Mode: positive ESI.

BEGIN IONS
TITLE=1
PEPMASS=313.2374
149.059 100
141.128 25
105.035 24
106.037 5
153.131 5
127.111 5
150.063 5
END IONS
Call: Tentative composition C18H33O4+. This spectrum alone may not be enough to confirm it. Retention time: 5.6 min.
Fragment ions: 149.059 C9H9O2+; 141.128 C9H17O+; 127.111 C8H15O+

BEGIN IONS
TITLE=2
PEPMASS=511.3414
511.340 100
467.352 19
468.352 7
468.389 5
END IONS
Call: Tentative composition C30H48NaO5+. Retention time: 6.1 min.
Ranked candidates for C30H48O5 [M+Na]+: Asiatic Acid, CC1CCC2(C(=O)O)CCC3(C)C(=CCC4C5(C)CC(O)C(O)C(C)(CO)C5CCC43C)C2C1C, p=38%; other, p=62%
Fragment ions: 511.340 C30H48NaO5+ (precursor); 467.352 C29H48NaO3+ (loss of CO2)

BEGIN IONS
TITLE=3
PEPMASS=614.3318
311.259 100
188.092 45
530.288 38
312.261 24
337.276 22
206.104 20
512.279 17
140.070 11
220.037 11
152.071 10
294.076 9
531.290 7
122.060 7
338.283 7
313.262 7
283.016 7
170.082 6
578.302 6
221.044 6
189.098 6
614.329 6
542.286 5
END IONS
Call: Tentative composition C27H53NO12P+. Retention time: 6.4 min.
Ranked candidates for C27H52NO12P [M+H]+: CCCCCCC=CCCCCCCCC(=O)OCC(O)COP(=O)(O)OCCNCC1(O)OCC(O)C(O)C1O (in silico), p=9%; CCCCCCC=CCCCCCCCC(=O)OC(CO)COP(=O)(O)OCCNCC1(O)OCC(O)C(O)C1O (in silico), p=4%; other, p=87%
Fragment ions: 614.329 C27H53NO12P+ (precursor); 530.288 C26H45NO8P+ (loss of CH8O4); 512.279 C26H43NO7P+; 338.283 C17H41NO3P+; 311.259 C19H35O3+; 294.076 C17H12NO4+; 283.016 C15H8O4P+; 220.037 C7H11NO5P+; 206.104 C8H16NO5+; 188.092 C8H14NO4+; 170.082 C8H12NO3+; 152.071 C8H10NO2+; 122.060 C7H8NO+

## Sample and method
Source given for the study: food metagenome
MS platform: maXis
Study design: Untargeted LC-MS/MS metabolomics of a plate of diverse complex food samples from the Global FoodOmics project. Each run is a different food item extracted with ethanol; no treatment comparison is designed.
Preparation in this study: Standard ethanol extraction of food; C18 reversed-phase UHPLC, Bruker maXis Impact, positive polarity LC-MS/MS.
This injection: material: food; method: C18 RP-UHPLC, positive polarity, maXis Impact; extract: ethanol
Title: GFOP - Food - Plate9 complex
Repository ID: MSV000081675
